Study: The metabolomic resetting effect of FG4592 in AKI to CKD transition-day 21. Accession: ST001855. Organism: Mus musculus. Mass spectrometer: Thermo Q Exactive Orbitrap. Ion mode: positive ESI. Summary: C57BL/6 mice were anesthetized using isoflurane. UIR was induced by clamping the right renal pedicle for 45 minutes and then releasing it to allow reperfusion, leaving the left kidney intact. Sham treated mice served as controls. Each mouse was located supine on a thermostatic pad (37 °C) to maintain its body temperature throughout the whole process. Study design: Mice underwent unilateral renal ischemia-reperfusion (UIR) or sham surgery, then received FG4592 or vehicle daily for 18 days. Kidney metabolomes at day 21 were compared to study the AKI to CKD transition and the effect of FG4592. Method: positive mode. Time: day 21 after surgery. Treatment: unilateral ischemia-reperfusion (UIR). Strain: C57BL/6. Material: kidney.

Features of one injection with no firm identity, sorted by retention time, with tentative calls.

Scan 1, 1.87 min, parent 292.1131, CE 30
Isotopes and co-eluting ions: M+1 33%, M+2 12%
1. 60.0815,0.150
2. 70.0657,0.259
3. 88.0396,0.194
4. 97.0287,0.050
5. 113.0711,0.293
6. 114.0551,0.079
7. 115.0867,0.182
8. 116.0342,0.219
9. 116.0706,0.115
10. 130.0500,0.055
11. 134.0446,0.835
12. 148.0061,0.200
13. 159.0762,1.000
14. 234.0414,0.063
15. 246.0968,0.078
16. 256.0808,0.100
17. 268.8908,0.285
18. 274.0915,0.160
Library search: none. No confident formula. Low-mass fragments fit 159.0762 C6H11N2O3+, 130.0500 C5H8NO3+, 116.0706 C5H10NO2+, 116.0342 C4H6NO3+, 115.0867 C5H11N2O+, 114.0551 C5H8NO2+, 113.0711 C5H9N2O+, 97.0287 C5H5O2+, 88.0396 C3H6NO2+, 70.0657 C4H8N+, 60.0815 C3H10N+.

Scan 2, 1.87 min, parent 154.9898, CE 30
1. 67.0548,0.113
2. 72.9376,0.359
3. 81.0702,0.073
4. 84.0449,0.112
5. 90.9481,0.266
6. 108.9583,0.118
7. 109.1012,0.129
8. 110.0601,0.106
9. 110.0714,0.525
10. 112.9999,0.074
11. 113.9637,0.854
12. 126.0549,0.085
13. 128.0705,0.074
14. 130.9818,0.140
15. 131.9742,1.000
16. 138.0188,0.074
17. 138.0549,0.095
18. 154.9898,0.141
Likely iron adduct ion: FeC4H7N2O+. (p = 0.95) The spectrum may be mixed.

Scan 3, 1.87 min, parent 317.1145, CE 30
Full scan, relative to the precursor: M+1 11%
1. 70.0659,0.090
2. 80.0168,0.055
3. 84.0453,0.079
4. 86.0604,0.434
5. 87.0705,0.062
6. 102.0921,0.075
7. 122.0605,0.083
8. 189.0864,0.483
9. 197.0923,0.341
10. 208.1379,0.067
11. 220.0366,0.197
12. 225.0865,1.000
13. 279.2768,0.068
Ion formula C16H22KO4+; adduct and structure open. Another ion of the same compound would help confirm this. Some main peaks are unassigned, so the spectrum may be mixed.

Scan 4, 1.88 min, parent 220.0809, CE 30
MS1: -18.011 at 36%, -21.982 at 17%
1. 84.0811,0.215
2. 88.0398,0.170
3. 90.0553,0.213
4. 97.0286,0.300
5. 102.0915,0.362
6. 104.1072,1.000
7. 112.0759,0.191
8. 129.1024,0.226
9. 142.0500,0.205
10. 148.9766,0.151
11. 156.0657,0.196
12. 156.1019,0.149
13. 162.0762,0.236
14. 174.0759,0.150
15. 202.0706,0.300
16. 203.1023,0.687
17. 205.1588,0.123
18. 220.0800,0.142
[M+H]+ of C8H13NO6; best candidate, uncertain: CC(=O)NC1C(=O)OC(CO)C(O)C1O. (p = 0.67).
Chance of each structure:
- 0.67 CC(=O)NC1C(=O)OC(CO)C(O)C1O as [M+H]+
- 0.07 2-(1-carboxyethylamino)pentanedioic acid, CC(NC(CCC(=O)O)C(=O)O)C(=O)O as [M+H]+
- 0.04 O=CC(NCC(=O)O)C(O)C(O)C(O)CO as [M+H-H2O]+
- 0.22 not listed
Annotated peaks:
- 84.0811 = C5H10N+ loss of C3H4O6
- 88.0398 = C3H6NO2+ loss of C5H8O4
- 90.0553 = C3H8NO2+ loss of C5H6O4
- 97.0286 = C5H5O2+ loss of C3H9NO4
- 102.0915 = C5H12NO+ loss of C3H2O5
- 104.1072 = C5H14NO+ loss of C3O5
- 112.0759 = C6H10NO+ loss of C2H4O5
- 142.0500 = C6H8NO3+ loss of C2H6O3
- 156.0657 = C7H10NO3+ loss of CH2O2 + H2O
- 162.0762 = C6H12NO4+ loss of C2H2O2
- 174.0759 = C7H12NO4+ loss of CH2O2
- 202.0706 = C8H12NO5+ loss of H2O
- 220.0800 = C8H14NO6+ precursor

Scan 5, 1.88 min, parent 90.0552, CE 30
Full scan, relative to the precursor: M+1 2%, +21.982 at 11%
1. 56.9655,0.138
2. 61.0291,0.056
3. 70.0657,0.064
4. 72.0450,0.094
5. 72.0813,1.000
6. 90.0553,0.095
Ion formula C3H8NO2+; adduct and structure open. Some main peaks are unassigned, so the spectrum may be mixed.

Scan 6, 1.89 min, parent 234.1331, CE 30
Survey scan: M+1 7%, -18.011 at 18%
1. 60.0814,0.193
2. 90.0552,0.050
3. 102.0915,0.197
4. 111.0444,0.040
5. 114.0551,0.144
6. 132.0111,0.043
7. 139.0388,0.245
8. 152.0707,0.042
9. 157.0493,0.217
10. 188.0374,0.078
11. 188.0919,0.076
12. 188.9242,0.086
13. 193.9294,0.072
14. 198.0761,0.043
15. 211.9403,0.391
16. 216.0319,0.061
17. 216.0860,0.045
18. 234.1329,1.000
Ion formula probably C10H20NO5+. A better scan would help confirm this. (p = 0.84).
Chance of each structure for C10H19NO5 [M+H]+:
- 0.14 Hopantenic acid, CC(C)(CO)C(O)C(=O)NCCCC(=O)O
- 0.06 COCCOCCOC(=O)C1CC(O)CN1
- 0.03 COC(OC)C1(O)CC(C(C)C)OC(=O)N1
- 0.77 not listed
Annotated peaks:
- 60.0814 = C3H10N+ loss of C7H10O5
- 90.0552 = C3H8NO2+ loss of C7H12O3
- 102.0915 = C5H12NO+ loss of C5H8O4
- 111.0444 = C6H7O2+ loss of C4H13NO3
- 114.0551 = C5H8NO2+ loss of C5H12O3
- 139.0388 = C7H7O3+ loss of C3H13NO2
- 152.0707 = C8H10NO2+ loss of C2H10O3
- 157.0493 = C7H9O4+ loss of C3H11NO
- 188.0919 = C8H14NO4+ loss of C2H6O
- 234.1329 = C10H20NO5+ precursor

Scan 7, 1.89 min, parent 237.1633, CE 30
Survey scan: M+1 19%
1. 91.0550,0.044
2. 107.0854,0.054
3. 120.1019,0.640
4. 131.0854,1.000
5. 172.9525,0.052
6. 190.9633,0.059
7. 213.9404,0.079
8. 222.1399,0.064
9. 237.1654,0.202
Ion formula C18H21+; adduct and structure open. A better scan would help confirm this. (p = 0.92).
Annotated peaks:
- 91.0550 = C7H7+ loss of C11H14
- 107.0854 = C8H11+ loss of C10H10
- 131.0854 = C10H11+ loss of C8H10
- 237.1654 = C18H21+ precursor

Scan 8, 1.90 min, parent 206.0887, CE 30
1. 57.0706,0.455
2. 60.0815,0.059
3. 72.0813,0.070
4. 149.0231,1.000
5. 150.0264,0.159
Likely formula C12H14O4 ([M+H-H2O]+, ion C12H13O3+). The selected precursor is its M+1 isotope peak. (p = 0.72) The spectrum may be mixed.
